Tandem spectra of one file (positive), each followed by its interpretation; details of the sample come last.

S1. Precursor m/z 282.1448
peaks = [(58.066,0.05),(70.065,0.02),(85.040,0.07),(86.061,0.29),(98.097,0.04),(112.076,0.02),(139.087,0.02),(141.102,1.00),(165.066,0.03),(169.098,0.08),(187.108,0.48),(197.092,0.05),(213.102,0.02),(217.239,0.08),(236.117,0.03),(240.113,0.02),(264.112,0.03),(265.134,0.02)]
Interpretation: Likely formula C13H19N3O4 ([M+H]+, ion C13H20N3O4+). It comes off at 2.5 min.
Fragment ions: 58.066 C3H8N+; 85.040 C3H5N2O+ loss of C10H15NO3; 86.061 C4H8NO+ loss of C9H12N2O3; 98.097 C6H12N+ loss of C7H8N2O4; 141.102 C7H13N2O+ loss of C6H7NO3; 169.098 C8H13N2O2+ loss of C5H7NO2; 187.108 C8H15N2O3+ loss of C5H5NO; 197.092 C9H13N2O3+ loss of C4H7NO
Candidates for C13H19N3O4 [M+H]+, with the chance of each: CC(C)CC1NC(=O)N(CC(=O)N2CCCC2=O)C1=O (in silico), p=0.16; none of these, p=0.84

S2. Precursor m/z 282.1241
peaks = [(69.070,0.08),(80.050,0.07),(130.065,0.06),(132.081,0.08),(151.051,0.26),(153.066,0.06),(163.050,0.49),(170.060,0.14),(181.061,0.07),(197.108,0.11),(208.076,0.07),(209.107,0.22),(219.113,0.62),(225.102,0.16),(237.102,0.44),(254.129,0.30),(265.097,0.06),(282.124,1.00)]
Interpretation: The ion is C16H16N3O2+. It comes off at 2.3 min.
Fragment ions: 69.070 C5H9+; 80.050 C5H6N+; 130.065 C9H8N+ loss of C7H8N2O2; 132.081 C9H10N+ loss of C7H6N2O2; 151.051 C7H7N2O2+ loss of C9H9N; 153.066 C7H9N2O2+ loss of C9H7N; 163.050 C8H7N2O2+ loss of C8H9N; 170.060 C11H8NO+ loss of C5H8N2O; 197.108 C13H13N2+ loss of C3H3NO2; 208.076 C14H10NO+ loss of C2H6N2O; 209.107 C14H13N2+ loss of C2H3NO2; 225.102 C14H13N2O+ loss of C2H3NO; 254.129 C15H16N3O+ loss of CO; 282.124 precursor

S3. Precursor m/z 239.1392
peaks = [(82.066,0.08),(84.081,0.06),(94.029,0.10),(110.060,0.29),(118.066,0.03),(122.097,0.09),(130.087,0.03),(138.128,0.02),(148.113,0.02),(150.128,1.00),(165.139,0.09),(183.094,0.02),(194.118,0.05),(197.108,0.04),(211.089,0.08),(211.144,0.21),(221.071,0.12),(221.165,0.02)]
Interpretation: Best ion formula, uncertain: C12H19N2O3+. It comes off at 2.5 min.
Fragment ions: 82.066 C5H8N+ loss of C7H11NO3; 84.081 C5H10N+ loss of C7H9NO3; 94.029 C5H4NO+ loss of C7H15NO2; 110.060 C6H8NO+ loss of C6H11NO2; 122.097 C8H12N+ loss of C4H7NO3; 150.128 C10H16N+ loss of C2H3NO3; 165.139 C10H17N2+ loss of C2H2O3; 194.118 C11H16NO2+ loss of CH3NO; 211.144 C11H19N2O2+ loss of CO

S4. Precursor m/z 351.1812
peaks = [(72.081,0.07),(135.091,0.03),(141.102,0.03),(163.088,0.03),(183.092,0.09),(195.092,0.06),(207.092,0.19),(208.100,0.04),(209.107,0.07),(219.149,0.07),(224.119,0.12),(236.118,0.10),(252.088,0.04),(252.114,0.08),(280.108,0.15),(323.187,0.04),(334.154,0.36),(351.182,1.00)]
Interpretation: Best ion formula, uncertain: C20H23N4O2+. It comes off at 2.2 min.
Fragment ions: 72.081 C4H10N+; 135.091 C8H11N2+; 141.102 C7H13N2O+; 163.088 C9H11N2O+ loss of C11H12N2O; 183.092 C12H11N2+ loss of C8H12N2O2; 195.092 C13H11N2+ loss of C7H12N2O2; 207.092 C14H11N2+ loss of C6H12N2O2; 209.107 C14H13N2+ loss of C6H10N2O2; 219.149 C13H19N2O+ loss of C7H4N2O; 224.119 C14H14N3+ loss of C6H9NO2; 236.118 C15H14N3+ loss of C5H9NO2; 252.114 C15H14N3O+ loss of C5H9NO; 280.108 C16H14N3O2+ loss of C4H9N; 323.187 C19H23N4O+ loss of CO; 351.182 precursor

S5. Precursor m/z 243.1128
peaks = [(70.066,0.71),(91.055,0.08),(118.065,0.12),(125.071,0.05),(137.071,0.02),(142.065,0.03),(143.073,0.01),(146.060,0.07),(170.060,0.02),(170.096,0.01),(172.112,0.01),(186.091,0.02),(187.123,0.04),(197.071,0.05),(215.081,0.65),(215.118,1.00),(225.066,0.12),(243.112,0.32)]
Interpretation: Likely formula C14H14N2O2 ([M+H]+, ion C14H15N2O2+). It comes off at 2.3 min.
Fragment ions: 70.066 C4H8N+ loss of C10H7NO2; 91.055 C7H7+ loss of C7H8N2O2; 118.065 C8H8N+ loss of C6H7NO2; 125.071 C6H9N2O+ loss of C8H6O; 146.060 C9H8NO+ loss of C5H7NO; 187.123 C12H15N2+ loss of C2O2; 197.071 C12H9N2O+ loss of C2H6O; 215.081 C12H11N2O2+ loss of C2H4; 215.118 C13H15N2O+ loss of CO; 243.112 precursor
Candidates, with the chance of each: O=C1NC(=Cc2ccccc2)C(=O)N2CCCC12 as [M+H]+, p=0.47; O=C1NC(C(O)c2ccccc2)C(=O)N2CCCC12 as [M+H-H2O]+, p=0.04; none of these, p=0.49

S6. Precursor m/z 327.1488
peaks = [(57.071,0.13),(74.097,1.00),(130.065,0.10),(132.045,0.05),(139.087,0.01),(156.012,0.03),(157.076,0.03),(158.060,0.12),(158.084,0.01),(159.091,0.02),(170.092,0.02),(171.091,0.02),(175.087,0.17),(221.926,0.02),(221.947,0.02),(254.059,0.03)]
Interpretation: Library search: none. Ranked ion formulas (unconfirmed): C14H23N4O3S+ 0.64; C22H19N2O+ 0.18. The first would be C14H22N4O3S as [M+H]+. If C14H23N4O3S+: peaks explained: 175.087 C10H11N2O+, 158.060 C10H8NO+, 132.045 C8H6NO+, 130.065 C9H8N+, 74.097 C4H12N+, 57.071 C4H9+. It comes off at 2.2 min.

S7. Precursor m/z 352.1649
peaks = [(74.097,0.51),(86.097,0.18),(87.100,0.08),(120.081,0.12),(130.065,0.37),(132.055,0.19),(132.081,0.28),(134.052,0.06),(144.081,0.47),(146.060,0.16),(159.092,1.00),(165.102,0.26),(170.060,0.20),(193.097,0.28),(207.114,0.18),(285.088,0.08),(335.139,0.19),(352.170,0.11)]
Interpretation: Likely Trp-Phe, NC(Cc1c[nH]c2ccccc12)C(=O)NC(Cc1ccccc1)C(=O)O or a close isomer (C20H21N3O3, [M+H]+). Likely class: Carboxylic acids and derivatives. It comes off at 2.2 min.
Fragment ions: 74.097 C4H12N+; 86.097 C5H12N+; 120.081 C8H10N+; 130.065 C9H8N+; 132.055 C7H6N3+; 132.081 C9H10N+; 144.081 C10H10N+; 146.060 C9H8NO+; 159.092 C10H11N2+ loss of C10H11NO3; 165.102 C9H13N2O+ loss of C11H9NO2; 170.060 C11H8NO+ loss of C9H14N2O2; 193.097 C10H13N2O2+ loss of C10H9NO; 207.114 C11H15N2O2+ loss of C9H7NO; 335.139 C20H19N2O3+ loss of NH3; 352.170 precursor
Candidates for C20H21N3O3 [M+H]+, with the chance of each: Trp-Phe, NC(Cc1c[nH]c2ccccc12)C(=O)NC(Cc1ccccc1)C(=O)O, p=0.82; H-phe-trp-oh, NC(Cc1ccccc1)C(=O)NC(Cc1c[nH]c2ccccc12)C(=O)O, p=0.04; none of these, p=0.14

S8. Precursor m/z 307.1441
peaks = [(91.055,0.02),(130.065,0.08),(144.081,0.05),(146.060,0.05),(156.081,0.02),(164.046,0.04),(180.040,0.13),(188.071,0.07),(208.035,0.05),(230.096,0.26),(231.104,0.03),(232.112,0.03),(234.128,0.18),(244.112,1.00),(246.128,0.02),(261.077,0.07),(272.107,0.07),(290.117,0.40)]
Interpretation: [M+H]+ of C19H18N2O2, probably O=C(O)C1Cc2c([nH]c3ccccc23)C(Cc2ccccc2)N1. It comes off at 2.5 min.
Fragment ions: 130.065 C9H8N+ indolylmethyl (quinolinium); 144.081 C10H10N+ loss of C9H9NO2; 146.060 C9H8NO+ loss of C10H11NO; 188.071 C11H10NO2+ loss of C8H9N; 230.096 C17H12N+ loss of C2H7NO2; 234.128 C17H16N+ loss of C2H3NO2; 244.112 C18H14N+ loss of CH5NO2; 272.107 C19H14NO+ loss of H2O + NH3; 290.117 C19H16NO2+ loss of NH3
Candidates for C19H18N2O2 [M+H]+, with the chance of each: O=C(O)C1Cc2c([nH]c3ccccc23)C(Cc2ccccc2)N1, p=0.70; none of these, p=0.30

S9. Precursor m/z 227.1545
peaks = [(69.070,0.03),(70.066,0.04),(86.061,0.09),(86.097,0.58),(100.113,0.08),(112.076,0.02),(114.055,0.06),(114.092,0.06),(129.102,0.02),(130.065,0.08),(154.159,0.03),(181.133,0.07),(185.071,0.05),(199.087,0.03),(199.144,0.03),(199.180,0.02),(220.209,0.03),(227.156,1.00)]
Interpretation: Best ion formula, uncertain: C15H19N2+. It comes off at 2.3 min.
Fragment ions: 69.070 C5H9+ loss of C10H10N2; 70.066 C4H8N+ loss of C11H11N; 86.097 C5H12N+ loss of C10H7N; 100.113 C6H14N+ loss of C9H5N; 130.065 C9H8N+ loss of C6H11N; 227.156 precursor

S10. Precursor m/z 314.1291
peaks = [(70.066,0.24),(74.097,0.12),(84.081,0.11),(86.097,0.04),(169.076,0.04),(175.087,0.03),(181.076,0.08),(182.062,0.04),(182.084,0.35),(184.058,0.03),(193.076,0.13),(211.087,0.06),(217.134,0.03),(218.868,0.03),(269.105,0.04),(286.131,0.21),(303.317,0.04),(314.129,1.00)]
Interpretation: Best ion formula, uncertain: C20H16N3O+. The call may need more than this one scan. It comes off at 2.2 min.
Fragment ions: 70.066 C4H8N+; 169.076 C11H9N2+ loss of C9H7NO; 175.087 C10H11N2O+ loss of C10H5N; 181.076 C12H9N2+ loss of C8H7NO; 182.084 C12H10N2+•; 193.076 C13H9N2+ loss of C7H7NO; 211.087 C13H11N2O+ loss of C7H5N; 314.129 precursor

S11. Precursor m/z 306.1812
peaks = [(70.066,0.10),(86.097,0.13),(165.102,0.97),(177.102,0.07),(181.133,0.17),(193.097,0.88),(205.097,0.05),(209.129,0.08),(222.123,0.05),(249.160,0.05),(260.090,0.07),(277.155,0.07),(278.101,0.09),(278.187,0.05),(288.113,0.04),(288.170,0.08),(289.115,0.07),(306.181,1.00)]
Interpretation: Best ion formula, uncertain: C16H24N3O3+. It comes off at 2.3 min.
Fragment ions: 70.066 C4H8N+; 86.097 C5H12N+; 165.102 C9H13N2O+ loss of C7H11NO2; 177.102 C10H13N2O+ loss of C6H11NO2; 181.133 C10H17N2O+ loss of C6H7NO2; 193.097 C10H13N2O2+ loss of C6H11NO; 205.097 C11H13N2O2+ loss of C5H11NO; 209.129 C11H17N2O2+ loss of C5H7NO; 222.123 C11H16N3O2+ loss of C5H8O; 249.160 C14H21N2O2+ loss of C2H3NO; 277.155 C15H21N2O3+ loss of CH3N; 278.187 C15H24N3O2+ loss of CO; 306.181 precursor

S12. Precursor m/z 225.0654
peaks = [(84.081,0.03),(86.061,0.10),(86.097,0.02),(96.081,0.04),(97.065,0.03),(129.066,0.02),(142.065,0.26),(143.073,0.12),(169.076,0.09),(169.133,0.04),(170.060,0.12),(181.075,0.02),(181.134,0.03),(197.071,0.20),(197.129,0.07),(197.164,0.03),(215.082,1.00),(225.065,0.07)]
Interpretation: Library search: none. No confident formula. Precursor loses CO to 197.071. Small ions: 142.065 C10H8N+, 86.061 C4H8NO+. It comes off at 2.3 min.

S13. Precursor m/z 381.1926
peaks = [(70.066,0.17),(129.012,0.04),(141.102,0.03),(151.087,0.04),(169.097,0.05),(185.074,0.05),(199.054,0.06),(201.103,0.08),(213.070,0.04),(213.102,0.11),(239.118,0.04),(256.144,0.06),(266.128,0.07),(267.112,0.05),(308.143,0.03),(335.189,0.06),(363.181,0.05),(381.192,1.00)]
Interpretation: Likely formula C21H24N4O3 ([M+H]+, ion C21H25N4O3+). It comes off at 2.4 min.
Fragment ions: 70.066 C4H8N+; 141.102 C7H13N2O+; 151.087 C8H11N2O+; 169.097 C8H13N2O2+; 201.103 C12H13N2O+ loss of C9H12N2O2; 213.102 C13H13N2O+ loss of C8H12N2O2; 239.118 C15H15N2O+ loss of C6H10N2O2; 256.144 C15H18N3O+ loss of C6H7NO2; 381.192 precursor

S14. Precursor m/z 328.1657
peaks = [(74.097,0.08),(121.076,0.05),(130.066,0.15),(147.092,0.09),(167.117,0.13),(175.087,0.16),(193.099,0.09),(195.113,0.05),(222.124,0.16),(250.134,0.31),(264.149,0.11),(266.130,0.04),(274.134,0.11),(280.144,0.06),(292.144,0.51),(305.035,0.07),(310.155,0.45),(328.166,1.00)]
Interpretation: Likely formula C18H21N3O3 ([M+H]+, ion C18H22N3O3+). It comes off at 2.3 min.
Fragment ions: 74.097 C4H12N+; 121.076 C7H9N2+; 130.066 C9H8N+ loss of C9H14N2O3; 147.092 C9H11N2+ loss of C9H11NO3; 167.117 C9H15N2O+ loss of C9H7NO2; 175.087 C10H11N2O+ loss of C8H11NO2; 193.099 C10H13N2O2+ loss of C8H9NO; 195.113 C10H15N2O2+ loss of C8H7NO; 222.124 C11H16N3O2+ loss of C7H6O; 250.134 C16H16N3+ loss of C2H6O3; 264.149 C17H18N3+ loss of CH2O2 + H2O; 274.134 C18H16N3+ loss of 3 H2O; 280.144 C17H18N3O+ loss of CH4O2; 292.144 C18H18N3O+ loss of 2 H2O; 310.155 C18H20N3O2+ loss of H2O; 328.166 precursor

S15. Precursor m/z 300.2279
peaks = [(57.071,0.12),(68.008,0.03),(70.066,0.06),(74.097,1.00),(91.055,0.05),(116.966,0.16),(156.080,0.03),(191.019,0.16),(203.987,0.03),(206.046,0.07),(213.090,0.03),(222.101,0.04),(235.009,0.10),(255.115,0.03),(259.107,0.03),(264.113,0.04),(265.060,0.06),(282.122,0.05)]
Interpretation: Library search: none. No confident formula. Small ions: 91.055 C7H7+, 74.097 C4H12N+. It comes off at 2.2 min.

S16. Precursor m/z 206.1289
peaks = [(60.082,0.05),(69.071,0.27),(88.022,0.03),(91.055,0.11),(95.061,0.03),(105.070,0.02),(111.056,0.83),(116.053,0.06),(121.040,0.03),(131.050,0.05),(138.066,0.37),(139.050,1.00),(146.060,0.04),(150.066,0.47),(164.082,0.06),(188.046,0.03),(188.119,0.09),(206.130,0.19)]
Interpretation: Likely formula C11H15N3O ([M+H]+, ion C11H16N3O+). It comes off at 2.2 min.
Fragment ions: 60.082 C3H10N+ loss of C8H6N2O; 69.071 C5H9+ loss of C6H7N3O; 91.055 C7H7+ loss of C4H9N3O; 111.056 C5H7N2O+ loss of C6H9N; 131.050 C9H7O+ loss of C2H9N3; 138.066 C6H8N3O+ loss of C5H8; 146.060 C9H8NO+ loss of C2H8N2; 150.066 C7H8N3O+ loss of C4H8; 164.082 C8H10N3O+ loss of C3H6; 188.119 C11H14N3+ loss of H2O; 206.130 precursor
Candidates for C11H15N3O [M+H]+, with the chance of each: 5-methyl-N-[(E)-pent-3-enyl]pyrazine-2-carboxamide, CC=CCCNC(=O)c1cnc(C)cn1, p=0.24; N-(1-cyclopropylethyl)-5-methylpyrazine-2-carboxamide, Cc1cnc(C(=O)NC(C)C2CC2)cn1, p=0.04; none of these, p=0.72

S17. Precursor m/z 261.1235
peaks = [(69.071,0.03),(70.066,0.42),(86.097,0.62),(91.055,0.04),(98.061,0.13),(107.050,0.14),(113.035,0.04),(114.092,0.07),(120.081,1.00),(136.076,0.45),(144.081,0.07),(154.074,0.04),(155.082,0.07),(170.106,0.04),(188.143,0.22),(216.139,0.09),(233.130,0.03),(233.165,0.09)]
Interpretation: Likely cyclo(tyrosyl-prolyl), O=C1NC(Cc2ccc(O)cc2)C(=O)N2CCCC12 or a close isomer (C14H16N2O3, [M+H]+). Likely class: Carboxylic acids and derivatives. It comes off at 2.3 min.
Fragment ions: 70.066 C4H8N+ loss of C10H9NO3; 86.097 C5H12N+ loss of C9H5NO3; 98.061 C5H8NO+ loss of C9H9NO2; 107.050 C7H7O+ loss of C7H10N2O2; 114.092 C6H12NO+ loss of C8H5NO2; 120.081 C8H10N+ loss of C6H7NO3; 136.076 C8H10NO+ loss of C6H7NO2; 144.081 C10H10N+ loss of C4H7NO3; 155.082 C7H11N2O2+ loss of C7H6O
Candidates for C14H16N2O3 [M+H]+, with the chance of each: cyclo(tyrosyl-prolyl), O=C1NC(Cc2ccc(O)cc2)C(=O)N2CCCC12, p=0.89; O=C1NC2CCCN(C2=O)C1Cc1ccc(O)cc1, p=0.06; none of these, p=0.05

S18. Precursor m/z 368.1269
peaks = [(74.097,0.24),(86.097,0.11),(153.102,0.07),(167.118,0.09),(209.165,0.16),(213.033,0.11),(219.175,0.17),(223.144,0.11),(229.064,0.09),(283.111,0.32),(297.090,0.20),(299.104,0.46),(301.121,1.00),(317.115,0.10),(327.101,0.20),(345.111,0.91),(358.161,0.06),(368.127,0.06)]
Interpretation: Probably not a sample metabolite as such: iron adduct ion, FeC15H26N3O4+. It comes off at 2.5 min.

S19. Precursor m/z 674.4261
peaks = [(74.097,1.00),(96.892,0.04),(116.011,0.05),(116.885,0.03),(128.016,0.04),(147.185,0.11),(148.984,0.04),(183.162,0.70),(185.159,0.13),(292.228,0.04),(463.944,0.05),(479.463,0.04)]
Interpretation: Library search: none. Ranked ion formulas (unconfirmed): C38H60NO9+ 0.39. Small ions: 74.097 C4H12N+. It comes off at 2.2 min.

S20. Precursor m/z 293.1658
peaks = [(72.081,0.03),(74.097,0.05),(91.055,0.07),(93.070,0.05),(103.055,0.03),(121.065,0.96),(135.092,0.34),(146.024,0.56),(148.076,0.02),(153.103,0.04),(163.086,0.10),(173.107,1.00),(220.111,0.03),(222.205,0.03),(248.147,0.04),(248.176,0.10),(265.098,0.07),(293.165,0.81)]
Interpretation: Best ion formula, uncertain: C19H21N2O+. It comes off at 2.3 min.
Fragment ions: 74.097 C4H12N+; 91.055 C7H7+; 93.070 C7H9+; 121.065 C8H9O+ loss of C11H12N2; 135.092 C8H11N2+ loss of C11H10O; 153.103 C8H13N2O+ loss of C11H8; 163.086 C9H11N2O+ loss of C10H10; 173.107 C11H13N2+ loss of C8H8O; 293.165 precursor

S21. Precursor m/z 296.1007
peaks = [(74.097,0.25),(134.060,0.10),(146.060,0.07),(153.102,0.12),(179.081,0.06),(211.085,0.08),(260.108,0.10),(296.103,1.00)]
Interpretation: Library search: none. No confident formula. Small ions: 153.102 C8H13N2O+, 74.097 C4H12N+. It comes off at 2.4 min.

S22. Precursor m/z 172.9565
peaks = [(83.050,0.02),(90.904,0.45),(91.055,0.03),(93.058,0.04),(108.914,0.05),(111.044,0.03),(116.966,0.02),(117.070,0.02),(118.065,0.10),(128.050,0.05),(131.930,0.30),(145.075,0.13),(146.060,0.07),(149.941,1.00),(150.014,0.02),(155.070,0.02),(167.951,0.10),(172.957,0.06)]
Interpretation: Likely inorganic or metal-containing ion. It comes off at 2.2 min.

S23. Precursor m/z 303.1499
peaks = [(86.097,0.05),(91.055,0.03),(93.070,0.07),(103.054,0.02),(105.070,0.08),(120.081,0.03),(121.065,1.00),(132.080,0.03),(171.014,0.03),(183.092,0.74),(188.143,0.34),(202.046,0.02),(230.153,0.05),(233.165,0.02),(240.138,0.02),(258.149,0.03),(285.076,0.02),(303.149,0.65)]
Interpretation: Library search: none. No confident formula. Small ions: 121.065 C8H9O+, 105.070 C8H9+, 93.070 C7H9+. It comes off at 2.5 min.

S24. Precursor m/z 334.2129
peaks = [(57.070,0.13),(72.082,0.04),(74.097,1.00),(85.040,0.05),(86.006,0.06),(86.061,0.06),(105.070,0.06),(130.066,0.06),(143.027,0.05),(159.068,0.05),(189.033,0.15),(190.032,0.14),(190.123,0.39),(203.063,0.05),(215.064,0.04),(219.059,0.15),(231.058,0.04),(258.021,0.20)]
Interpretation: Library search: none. Ranked ion formulas (unconfirmed): C18H28N3O3+ 0.40. Small ions: 130.066 C9H8N+, 105.070 C8H9+, 74.097 C4H12N+, 57.070 C4H9+. It comes off at 2.5 min.

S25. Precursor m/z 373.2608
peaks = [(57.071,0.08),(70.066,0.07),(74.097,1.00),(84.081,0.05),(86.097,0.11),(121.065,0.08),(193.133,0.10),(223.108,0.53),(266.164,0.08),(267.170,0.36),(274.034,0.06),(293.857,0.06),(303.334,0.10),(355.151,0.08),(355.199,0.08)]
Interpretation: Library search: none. No confident formula. Small ions: 121.065 C8H9O+, 86.097 C5H12N+, 84.081 C5H10N+, 70.066 C4H8N+. It comes off at 2.4 min.

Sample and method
Sample origin: Bacillus subtilis
Study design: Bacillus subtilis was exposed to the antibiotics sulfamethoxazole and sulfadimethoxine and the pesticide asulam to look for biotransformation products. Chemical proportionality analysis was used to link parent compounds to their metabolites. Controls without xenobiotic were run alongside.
Treatment: sulfadimethoxine
Title: ChemProp2-Xenobiotic Metabolism
